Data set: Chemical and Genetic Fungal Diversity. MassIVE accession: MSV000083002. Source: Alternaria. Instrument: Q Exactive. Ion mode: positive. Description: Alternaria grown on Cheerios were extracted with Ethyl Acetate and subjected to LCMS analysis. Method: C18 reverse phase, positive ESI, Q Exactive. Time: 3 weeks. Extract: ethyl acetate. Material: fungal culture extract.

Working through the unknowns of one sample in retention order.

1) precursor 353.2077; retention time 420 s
67.054 / 3 (C5H7+); 81.070 / 4 (C6H9+); 93.070 / 2; 95.085 / 5 (C7H11+); 97.101 / 3; 109.101 / 3 (C8H13+); 121.101 / 2; 123.080 / 5 (C8H11O+); 137.096 / 3 (C9H13O+); 163.036 / 65 (C7H8NaO3+); 164.040 / 3; 165.127 / 3 (C11H17O+); 204.063 / 3; 261.221 / 4 (C18H29O+ (loss of C3HNaO2)); 313.216 / 3 (C21H29O2+ (loss of HNaO)); 320.229 / 5; 335.189 / 2; 353.208 / 100 (precursor)
Annotation: Best ion formula, uncertain: C21H30NaO3+. Estimated probability 0.57.
Candidates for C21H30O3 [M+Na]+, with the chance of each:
7-dodecoxychromen-2-one, CCCCCCCCCCCCOc1ccc2ccc(=O)oc2c1, p=0.32
something else, p=0.68

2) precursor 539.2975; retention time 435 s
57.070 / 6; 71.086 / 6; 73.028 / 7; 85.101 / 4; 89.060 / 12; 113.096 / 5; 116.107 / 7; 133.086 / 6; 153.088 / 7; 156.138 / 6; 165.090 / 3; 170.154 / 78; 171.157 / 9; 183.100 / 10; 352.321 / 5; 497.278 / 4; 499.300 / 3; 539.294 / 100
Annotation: Fragments with one fitting formula: 170.154 C10H20NO+, 156.138 C9H18NO+, 133.086 C6H13O3+, 116.107 C6H14NO+, 113.096 C7H13O+, 89.060 C4H9O2+, 85.101 C6H13+, 73.028 C3H5O2+, 71.086 C5H11+, 57.070 C4H9+. Often a marker: 89.060 (polyethylene glycol unit); isomers are possible.

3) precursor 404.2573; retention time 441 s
59.061 / 19; 81.070 / 4; 95.085 / 5 (C7H11+); 109.101 / 4; 142.026 / 4; 161.132 / 5 (C12H17+); 189.164 / 5 (C14H21+); 261.185 / 3; 306.278 / 100 (C20H36NO+ (loss of H3PO4)); 307.282 / 13; 404.257 / 6 (precursor)
Annotation: Tentatively the lipid FA 18:2 amide of ethanolamine phosphate (C20H38NO5P, [M+H]+). Estimated probability 0.55.

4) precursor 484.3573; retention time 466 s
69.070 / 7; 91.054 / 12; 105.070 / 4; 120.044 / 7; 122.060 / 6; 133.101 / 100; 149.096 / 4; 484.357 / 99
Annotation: Formula candidates: C34H46NO+ 0.52. If right, neutral C34H45NO, [M+H]+. Under C34H46NO+: peaks explained: 149.096 C10H13O+, 133.101 C10H13+, 122.060 C7H8NO+, 120.044 C7H6NO+, 91.054 C7H7+, 69.070 C5H9+.

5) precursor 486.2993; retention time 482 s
67.054 / 21 (C5H7+); 69.070 / 4 (C5H9+); 81.070 / 7 (C6H9+); 107.085 / 4 (C8H11+); 109.101 / 100 (C8H13+); 110.104 / 4; 133.101 / 9 (C10H13+); 146.023 / 7; 198.055 / 7 (C12H8NO2+); 201.163 / 4 (C15H21+); 266.117 / 17 (C17H16NO2+); 344.315 / 4; 360.195 / 5 (C24H26NO2+); 377.198 / 9; 386.211 / 7 (C26H28NO2+); 468.289 / 24 (C32H38NO2+ (loss of H2O)); 469.292 / 5; 486.299 / 92 (precursor)
Annotation: Best ion formula, uncertain: C32H40NO3+. Estimated probability 0.63.

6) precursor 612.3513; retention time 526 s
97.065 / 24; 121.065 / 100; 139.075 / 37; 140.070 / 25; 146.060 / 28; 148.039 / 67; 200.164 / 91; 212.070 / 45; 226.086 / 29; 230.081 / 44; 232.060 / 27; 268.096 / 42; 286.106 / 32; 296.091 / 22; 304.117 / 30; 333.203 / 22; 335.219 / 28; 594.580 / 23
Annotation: Fragments with one fitting formula: 140.070 C7H10NO2+, 121.065 C8H9O+, 97.065 C6H9O+.

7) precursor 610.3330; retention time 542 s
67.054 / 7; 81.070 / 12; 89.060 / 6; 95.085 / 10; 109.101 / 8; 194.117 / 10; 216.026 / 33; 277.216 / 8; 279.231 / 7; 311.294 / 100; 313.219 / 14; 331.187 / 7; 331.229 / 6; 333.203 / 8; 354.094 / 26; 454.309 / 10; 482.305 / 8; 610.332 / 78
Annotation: Fragments with one fitting formula: 109.101 C8H13+, 95.085 C7H11+, 89.060 C4H9O2+, 81.070 C6H9+, 67.054 C5H7+.

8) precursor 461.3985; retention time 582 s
57.070 / 7 (C4H9+); 67.054 / 8 (C5H7+); 79.054 / 9 (C6H7+); 81.033 / 9 (C5H5O+); 81.070 / 15 (C6H9+); 83.085 / 8 (C6H11+); 95.049 / 13 (C6H7O+); 95.085 / 8 (C7H11+); 107.085 / 9 (C8H11+); 109.065 / 56 (C7H9O+); 119.085 / 8 (C9H11+); 137.060 / 100 (C8H9O2+); 150.055 / 8; 155.070 / 10 (C8H11O3+); 165.127 / 38 (C11H17O+); 275.200 / 24 (C18H27O2+); 293.211 / 13 (C18H29O3+); 461.399 / 44 (precursor)
Annotation: Best ion formula, uncertain: C30H53O3+. Estimated probability 0.62.

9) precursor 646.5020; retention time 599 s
69.070 / 41 (C5H9+); 81.070 / 88 (C6H9+); 95.085 / 89 (C7H11+); 107.085 / 57 (C8H11+); 109.101 / 95 (C8H13+); 119.085 / 92 (C9H11+); 121.101 / 43; 133.101 / 72 (C10H13+); 147.116 / 61 (C11H15+); 189.163 / 100 (C14H21+); 295.205 / 57 (C21H27O+); 313.216 / 63 (C21H29O2+); 331.226 / 45 (C21H31O3+); 349.236 / 41 (C21H33O4+); 469.403 / 85 (C32H53O2+); 575.445 / 42 (C39H59O3+ (loss of H9NO3)); 593.455 / 71 (C39H61O4+ (loss of 2 H2O + NH3)); 611.465 / 66 (C39H63O5+ (loss of H2O + NH3))
Annotation: Best ion formula, uncertain: C39H68NO6+. Estimated probability 0.87.

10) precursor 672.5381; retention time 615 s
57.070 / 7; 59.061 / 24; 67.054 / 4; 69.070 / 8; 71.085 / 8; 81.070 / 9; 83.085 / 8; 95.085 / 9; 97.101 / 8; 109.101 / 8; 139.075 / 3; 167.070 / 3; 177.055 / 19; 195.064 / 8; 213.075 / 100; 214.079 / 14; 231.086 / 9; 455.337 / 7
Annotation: Fragments with one fitting formula: 109.101 C8H13+, 97.101 C7H13+, 95.085 C7H11+, 83.085 C6H11+, 81.070 C6H9+, 71.085 C5H11+, 69.070 C5H9+, 59.061 C2H7N2+, 57.070 C4H9+.

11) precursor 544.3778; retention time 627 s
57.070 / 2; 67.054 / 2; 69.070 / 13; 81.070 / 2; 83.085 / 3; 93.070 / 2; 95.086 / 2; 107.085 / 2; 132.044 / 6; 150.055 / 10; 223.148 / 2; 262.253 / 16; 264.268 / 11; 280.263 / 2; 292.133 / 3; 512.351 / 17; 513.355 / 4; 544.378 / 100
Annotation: Mass differences fit CH4O to 512.351. Formula candidates: C36H50NO3+ 0.75. Under C36H50NO3+: assigned ions: 512.351 C35H46NO2+, 292.133 C19H18NO2+, 280.263 C18H34NO+, 264.268 C18H34N+, 262.253 C18H32N+, 223.148 C17H19+, 150.055 C8H8NO2+, 132.044 C8H6NO+, 107.085 C8H11+, 95.086 C7H11+, 93.070 C7H9+, 83.085 C6H11+, 81.070 C6H9+, 69.070 C5H9+, 67.054 C5H7+, 57.070 C4H9+.

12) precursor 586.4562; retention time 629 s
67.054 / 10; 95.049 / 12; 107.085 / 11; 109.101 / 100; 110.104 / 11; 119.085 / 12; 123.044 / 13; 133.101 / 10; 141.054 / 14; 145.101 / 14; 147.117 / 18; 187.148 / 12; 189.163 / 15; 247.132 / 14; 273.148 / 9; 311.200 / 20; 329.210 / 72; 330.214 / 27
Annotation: Fragments with one fitting formula: 147.117 C11H15+, 145.101 C11H13+, 141.054 C7H9O3+, 133.101 C10H13+, 123.044 C7H7O2+, 119.085 C9H11+, 109.101 C8H13+, 107.085 C8H11+, 95.049 C6H7O+, 67.054 C5H7+. Formula candidates: C35H60N3O4+ 0.39.

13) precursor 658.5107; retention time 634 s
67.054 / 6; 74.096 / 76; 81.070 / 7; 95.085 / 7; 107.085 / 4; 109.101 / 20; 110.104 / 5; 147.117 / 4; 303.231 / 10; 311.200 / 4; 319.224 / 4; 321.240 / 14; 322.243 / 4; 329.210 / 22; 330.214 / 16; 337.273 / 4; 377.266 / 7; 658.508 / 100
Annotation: Best ion formula, uncertain: C39H70NaO6+. What was isolated is the M+1 isotope of that ion.

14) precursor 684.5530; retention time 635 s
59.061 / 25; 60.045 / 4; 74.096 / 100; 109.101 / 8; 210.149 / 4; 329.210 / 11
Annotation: Fragments with one fitting formula: 109.101 C8H13+, 74.096 C4H12N+, 59.061 C2H7N2+.

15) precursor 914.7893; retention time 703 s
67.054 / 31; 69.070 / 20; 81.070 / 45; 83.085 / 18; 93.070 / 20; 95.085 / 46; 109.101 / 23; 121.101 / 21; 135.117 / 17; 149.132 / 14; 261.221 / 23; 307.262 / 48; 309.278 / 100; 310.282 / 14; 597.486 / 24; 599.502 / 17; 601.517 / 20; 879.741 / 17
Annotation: Fragments with one fitting formula: 149.132 C11H17+, 135.117 C10H15+, 109.101 C8H13+, 95.085 C7H11+, 93.070 C7H9+, 83.085 C6H11+, 81.070 C6H9+, 69.070 C5H9+, 67.054 C5H7+.
